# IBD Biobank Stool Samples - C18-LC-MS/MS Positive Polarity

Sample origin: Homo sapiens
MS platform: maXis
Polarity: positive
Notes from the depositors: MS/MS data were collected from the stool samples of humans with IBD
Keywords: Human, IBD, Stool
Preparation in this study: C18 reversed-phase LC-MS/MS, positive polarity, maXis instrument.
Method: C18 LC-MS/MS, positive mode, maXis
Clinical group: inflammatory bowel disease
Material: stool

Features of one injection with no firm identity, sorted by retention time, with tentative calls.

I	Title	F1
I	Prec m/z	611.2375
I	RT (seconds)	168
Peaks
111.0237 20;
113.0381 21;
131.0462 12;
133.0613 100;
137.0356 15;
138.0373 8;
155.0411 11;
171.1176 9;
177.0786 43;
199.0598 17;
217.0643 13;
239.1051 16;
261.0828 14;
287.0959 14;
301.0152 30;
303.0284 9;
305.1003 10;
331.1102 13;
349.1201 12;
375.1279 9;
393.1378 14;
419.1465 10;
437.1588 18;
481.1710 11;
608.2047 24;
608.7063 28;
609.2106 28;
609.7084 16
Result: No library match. Formula: undetermined. Low-mass fragments fit 113.0381 C9H5+.

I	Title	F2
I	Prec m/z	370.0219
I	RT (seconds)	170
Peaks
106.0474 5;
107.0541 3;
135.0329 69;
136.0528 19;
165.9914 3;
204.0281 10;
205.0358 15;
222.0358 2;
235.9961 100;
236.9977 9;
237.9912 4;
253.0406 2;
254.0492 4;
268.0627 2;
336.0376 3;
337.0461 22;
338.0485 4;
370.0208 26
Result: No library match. Formula: undetermined.

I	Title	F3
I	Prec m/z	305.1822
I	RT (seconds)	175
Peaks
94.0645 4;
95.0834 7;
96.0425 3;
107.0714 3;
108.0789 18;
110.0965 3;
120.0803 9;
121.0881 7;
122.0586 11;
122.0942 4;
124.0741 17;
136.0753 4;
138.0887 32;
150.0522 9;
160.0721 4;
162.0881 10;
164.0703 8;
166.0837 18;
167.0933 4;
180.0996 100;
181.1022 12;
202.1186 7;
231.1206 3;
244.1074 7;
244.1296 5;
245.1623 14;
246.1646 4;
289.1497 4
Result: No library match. Formula: undetermined. Precursor loses C2H4O2 to 245.1623. Low-mass fragments fit 120.0803 C8H10N+.

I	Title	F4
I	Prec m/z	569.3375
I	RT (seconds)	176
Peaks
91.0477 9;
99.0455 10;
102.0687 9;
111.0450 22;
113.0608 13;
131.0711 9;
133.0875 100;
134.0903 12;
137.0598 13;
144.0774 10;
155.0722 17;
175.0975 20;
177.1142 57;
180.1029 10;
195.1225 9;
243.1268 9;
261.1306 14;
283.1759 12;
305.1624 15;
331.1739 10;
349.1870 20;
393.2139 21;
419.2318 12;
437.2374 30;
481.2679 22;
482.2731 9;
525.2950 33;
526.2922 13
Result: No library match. Formula: undetermined.

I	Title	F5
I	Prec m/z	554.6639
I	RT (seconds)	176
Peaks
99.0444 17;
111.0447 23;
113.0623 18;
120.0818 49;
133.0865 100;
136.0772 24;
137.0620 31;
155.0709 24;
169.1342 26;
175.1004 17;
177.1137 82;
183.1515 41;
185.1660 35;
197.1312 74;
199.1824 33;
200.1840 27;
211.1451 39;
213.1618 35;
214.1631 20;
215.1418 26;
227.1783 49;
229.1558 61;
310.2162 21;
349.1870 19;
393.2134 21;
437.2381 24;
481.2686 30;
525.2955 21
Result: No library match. Formula: undetermined. Low-mass fragments fit 169.1342 C9H17N2O+, 133.0865 C6H13O3+, 111.0447 C6H7O2+, 99.0444 C5H7O2+. Commonly read as 133.0865 (polyethylene glycol unit), though other structures fit.

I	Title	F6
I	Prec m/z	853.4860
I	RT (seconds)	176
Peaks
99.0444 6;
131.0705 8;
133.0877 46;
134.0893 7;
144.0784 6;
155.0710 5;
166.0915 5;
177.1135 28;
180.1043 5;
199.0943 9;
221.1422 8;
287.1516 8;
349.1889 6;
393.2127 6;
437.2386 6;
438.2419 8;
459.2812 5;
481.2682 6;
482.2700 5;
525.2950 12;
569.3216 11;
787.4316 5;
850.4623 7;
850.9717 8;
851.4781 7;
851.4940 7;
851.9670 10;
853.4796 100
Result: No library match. Formula: undetermined. Low-mass fragments fit 131.0705 C6H11O3+, 99.0444 C5H7O2+.

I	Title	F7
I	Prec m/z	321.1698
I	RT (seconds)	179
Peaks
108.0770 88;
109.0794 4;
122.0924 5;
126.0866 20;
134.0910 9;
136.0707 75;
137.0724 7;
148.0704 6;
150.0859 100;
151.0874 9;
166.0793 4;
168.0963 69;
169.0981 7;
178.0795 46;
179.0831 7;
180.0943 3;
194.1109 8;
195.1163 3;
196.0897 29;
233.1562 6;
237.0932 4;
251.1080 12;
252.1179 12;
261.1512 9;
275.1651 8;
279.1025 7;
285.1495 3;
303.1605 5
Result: Ion formula probably C18H25O5+. The call may need more than this one scan. Some main peaks are unassigned, so the spectrum may be mixed.

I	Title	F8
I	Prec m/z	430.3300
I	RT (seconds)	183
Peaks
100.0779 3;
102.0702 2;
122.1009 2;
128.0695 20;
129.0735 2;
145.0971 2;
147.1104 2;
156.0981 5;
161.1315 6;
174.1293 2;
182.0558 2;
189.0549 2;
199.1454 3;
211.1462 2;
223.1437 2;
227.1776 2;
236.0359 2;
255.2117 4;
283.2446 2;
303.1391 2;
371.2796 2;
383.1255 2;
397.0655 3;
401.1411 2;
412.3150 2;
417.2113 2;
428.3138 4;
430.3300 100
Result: The ion is C27H44NO3+.
